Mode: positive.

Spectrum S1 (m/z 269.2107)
strong (>30%): 155.1066 [C9H15O2+ loss of C7H14O] 251.1792 195.1172 209.1325 185.1325 [C14H17+ loss of C2H12O3]
medium (5-30%): 81.0699 [C6H9+ loss of C10H20O3] 171.1168 [C13H15+ loss of C3H14O3] 157.1008 67.0544 [C5H7+] 181.1014 183.1167 197.1326 95.0857 [C7H11+ loss of C9H18O3] 169.1010 129.0701 [C10H9+ loss of C6H20O3] 223.2060 [C15H27O+ loss of CH2O2] 121.1011 [C9H13+ loss of C7H16O3] 141.1275 [C9H17O+ loss of C7H12O2] 55.0547 [C4H7+] 125.0963 [C8H13O+ loss of C8H16O2] 93.0699 [C7H9+ loss of C9H20O3] 109.1012 [C8H13+ loss of C8H16O3]
Result: A weak lead: FA 16:2;O, C16H28O3, [M+H]+. Elutes at 6.2 min.

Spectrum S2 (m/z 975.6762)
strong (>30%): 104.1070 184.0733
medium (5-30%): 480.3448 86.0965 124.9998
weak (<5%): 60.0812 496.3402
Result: Fragments with one fitting formula: 104.1070 C5H14NO+, 86.0965 C5H12N+. Commonly read as 104.1070 (choline), though other structures fit. Elutes at 6.2 min.

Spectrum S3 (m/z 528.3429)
strong (>30%): 104.1070 [C5H14NO+] 469.2689 [C23H43NaO6P+ loss of C3H9N]
medium (5-30%): 86.0965 [C5H12N+] 387.2892 [C25H39O3+ loss of CH13NNaO3P] 528.3427 [C26H52NNaO6P+ precursor] 62.0605 [C2H8NO+] 146.9818 [C2H5NaO4P+]
weak (<5%): 67.0546 [C5H7+] 93.0699 81.0700 95.0855 79.0545 131.0855 91.0542 105.0698 98.9842 145.1012 356.2943 119.0857 117.0699 60.0812 184.0731
Result: A weak lead: LPC O-18:2, C26H52NO6P, [M+Na]+. Elutes at 6.2 min.

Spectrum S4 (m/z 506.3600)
strong (>30%): 104.1070 [C5H14NO+]
medium (5-30%): 184.0734 [C5H15NO4P+] 86.0965 [C5H12N+] 506.3605 [C26H53NO6P+ precursor] 124.9999 [C2H6O4P+]
weak (<5%): 60.0813 95.0856 81.0699
Result: Probably LPC O-18:2, C26H52NO6P, as [M+H]+. Elutes at 6.2 min.

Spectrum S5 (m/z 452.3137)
strong (>30%): 62.0605 [C2H8NO+] 104.1070 [C5H14NO+] 173.0210 [C3H10O6P+] 196.0733 [C6H15NO4P+]
medium (5-30%): 98.9842 [H4O4P+] 313.2737 [C19H37O3+ loss of C3H10NO3P] 58.0656 [C3H8N+] 97.1012 [C7H13+] 184.0733 [C5H15NO4P+] 434.2976 83.0856 [C6H11+] 57.0704 [C4H9+] 69.0703 [C5H9+] 452.3107 [C22H47NO6P+ precursor] 86.0968 [C5H12N+] 71.0859 [C5H11+] 95.0856 [C7H11+] 75.0443 [C3H7O2+] 111.1170 [C8H15+] 155.0107 [C3H8O5P+] 81.0701 [C6H9+] 67.0546 [C5H7+]
Result: Ion formula probably C22H47NO6P+. Elutes at 6.2 min.

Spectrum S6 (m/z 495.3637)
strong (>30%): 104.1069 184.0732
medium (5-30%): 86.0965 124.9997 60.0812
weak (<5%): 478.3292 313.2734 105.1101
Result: Probably LPC O-17:1, C25H52NO6P, as [M+H]+. What was isolated is the M+1 isotope of that ion. Elutes at 6.3 min.

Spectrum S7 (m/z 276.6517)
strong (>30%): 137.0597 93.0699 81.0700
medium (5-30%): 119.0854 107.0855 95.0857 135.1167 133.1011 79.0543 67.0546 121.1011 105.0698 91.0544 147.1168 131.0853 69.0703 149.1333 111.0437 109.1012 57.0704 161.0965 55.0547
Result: Fragments with one fitting formula: 69.0703 C5H9+, 67.0546 C5H7+, 57.0704 C4H9+, 55.0547 C4H7+. Elutes at 6.3 min.

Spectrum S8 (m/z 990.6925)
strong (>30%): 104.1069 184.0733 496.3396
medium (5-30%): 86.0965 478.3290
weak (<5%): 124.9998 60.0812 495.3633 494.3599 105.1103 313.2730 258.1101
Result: Fragments with one fitting formula: 104.1069 C5H14NO+, 86.0965 C5H12N+. Commonly read as 104.1069 (choline), though other structures fit. Elutes at 6.3 min.

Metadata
Source given for the study: environmental samples
Mass spectrometer: Q Exactive
Preparation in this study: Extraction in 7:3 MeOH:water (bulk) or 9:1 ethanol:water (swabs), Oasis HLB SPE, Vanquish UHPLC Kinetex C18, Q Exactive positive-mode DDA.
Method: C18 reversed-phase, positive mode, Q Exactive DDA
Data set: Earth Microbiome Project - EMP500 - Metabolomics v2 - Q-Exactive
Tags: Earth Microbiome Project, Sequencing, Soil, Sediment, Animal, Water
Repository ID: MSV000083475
